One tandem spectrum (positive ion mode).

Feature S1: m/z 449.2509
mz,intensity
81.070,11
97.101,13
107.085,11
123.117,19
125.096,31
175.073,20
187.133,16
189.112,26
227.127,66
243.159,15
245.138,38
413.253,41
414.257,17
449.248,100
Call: Ion formula probably C23H38NaO7+. A better scan would help confirm this. Confidence 0.77. RT 5.3 min.
Annotated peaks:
- 81.070 = C6H9+
- 97.101 = C7H13+
- 107.085 = C8H11+
- 123.117 = C9H15+
- 175.073 = C9H12NaO2+
- 187.133 = C10H19O3+
- 189.112 = C9H17O4+
- 227.127 = C12H19O4+
- 243.159 = C13H23O4+
- 245.138 = C12H21O5+
- 413.253 = C22H37O7+ (CHNa lost)
- 449.248 = precursor

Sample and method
Source given for the study: built environment
Instrument: Q Exactive
Method: C18 positive ESI Q Exactive Plus
Surface location: Table
Material: wood surface swab
Extract: 50% ethanol
Setting: teaching building
Data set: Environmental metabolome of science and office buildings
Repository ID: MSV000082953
